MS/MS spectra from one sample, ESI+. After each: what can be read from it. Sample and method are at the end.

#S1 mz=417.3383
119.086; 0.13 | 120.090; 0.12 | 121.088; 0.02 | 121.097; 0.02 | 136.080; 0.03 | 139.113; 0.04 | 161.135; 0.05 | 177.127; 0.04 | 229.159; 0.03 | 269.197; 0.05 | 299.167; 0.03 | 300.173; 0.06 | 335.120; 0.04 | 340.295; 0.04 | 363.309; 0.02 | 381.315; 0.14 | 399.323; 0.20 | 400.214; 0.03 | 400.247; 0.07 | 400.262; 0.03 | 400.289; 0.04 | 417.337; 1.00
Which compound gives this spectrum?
C27H45O3+; most likely C27H44O3 as [M+H]+. No structure assigned. Class: Steroids and steroid derivatives. (p = 0.88). It comes off at 1.2 min.
Assigned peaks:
  417.337 C27H45O3+ (precursor)
  399.323 C27H43O2+ loss of H2O
  381.315 C27H41O+ loss of 2 H2O
  229.159 C16H21O+ loss of C11H24O2
  177.127 C12H17O+
  139.113 C9H15O+
  119.086 C9H11+
Ranked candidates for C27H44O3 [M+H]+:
  Calcitriol, C=C1C(=CC=C2CCCC3(C)C2CCC3C(C)CCCC(C)(C)O)CC(O)CC1O: 0.35
  Secalciferol, C=C1CCC(O)CC1=CC=C1CCCC2(C)C1CCC2C(C)CCC(O)C(C)(C)O: 0.21
  Tacalcitol, C=C1C(=CC=C2CCCC3(C)C2CCC3C(C)CCC(O)C(C)C)CC(O)CC1O: 0.10
  20S,24S-dihydroxycholecalciferol, C=C1CCC(O)CC1=CC=C1CCCC2(C)C1CCC2C(C)(O)CCC(O)C(C)C: 0.06
  not listed: 0.28

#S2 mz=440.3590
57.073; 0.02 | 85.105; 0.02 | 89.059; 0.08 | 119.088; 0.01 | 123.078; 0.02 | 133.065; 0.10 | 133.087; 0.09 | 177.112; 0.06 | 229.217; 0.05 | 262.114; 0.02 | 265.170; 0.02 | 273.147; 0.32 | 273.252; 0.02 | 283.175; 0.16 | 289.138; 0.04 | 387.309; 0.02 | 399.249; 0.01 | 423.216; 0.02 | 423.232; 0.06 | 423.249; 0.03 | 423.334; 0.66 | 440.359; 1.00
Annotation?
[M+NH4]+ of C22H46O7; a weak lead is CCCCCCCCCCOCCOCCOCCOCCOCCOCCO or something close to it. Class: Organooxygen compounds. (p = 0.55). It comes off at 1.2 min.
Assigned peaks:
  440.359 C22H50NO7+ (precursor)
  423.334 C22H47O7+ loss of NH3
  283.175 C12H27O7+ loss of C10H23N
  229.217 C14H29O2+
  177.112 C8H17O4+
  133.087 C6H13O3+
  133.065 C9H9O+
  89.059 C4H9O2+
Ranked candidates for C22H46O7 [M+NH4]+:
  CCCCCCCCCCOCCOCCOCCOCCOCCOCCO: 0.55
  CC(C)CCCCCCCOCCOCCOCCOCCOCCOCCO: 0.04
  CCCCCC(CCC)COCCOCCOCCOCCOCCOCCO: 0.03
  not listed: 0.38

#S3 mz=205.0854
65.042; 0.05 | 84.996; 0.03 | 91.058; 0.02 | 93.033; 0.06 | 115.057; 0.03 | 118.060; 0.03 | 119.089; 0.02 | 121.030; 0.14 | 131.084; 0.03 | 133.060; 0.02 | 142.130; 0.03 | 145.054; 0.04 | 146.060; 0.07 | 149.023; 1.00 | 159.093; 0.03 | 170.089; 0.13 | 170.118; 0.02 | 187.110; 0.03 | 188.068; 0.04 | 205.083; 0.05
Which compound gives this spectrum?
C12H13O3+; most likely C12H12O3 as [M+H]+. No structure assigned. This scan alone may not settle the call. (p = 0.73). It comes off at 1.2 min.
Assigned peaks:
  149.023 C8H5O3+ loss of C4H8
  93.033 C6H5O+ loss of C6H8O2
Ranked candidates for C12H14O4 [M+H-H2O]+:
  Diethyl phthalate, CCOC(=O)c1ccccc1C(=O)OCC: 0.07
  Monobutyl phthalate, CCCCOC(=O)c1ccccc1C(=O)O: 0.05
  not listed: 0.88

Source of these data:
Study organism: Homo sapiens
Sample metadata: neuropathy: Neuropathy; method: reversed-phase LC-MS QTOF positive mode; clinical group: Pre-diabetic
Study: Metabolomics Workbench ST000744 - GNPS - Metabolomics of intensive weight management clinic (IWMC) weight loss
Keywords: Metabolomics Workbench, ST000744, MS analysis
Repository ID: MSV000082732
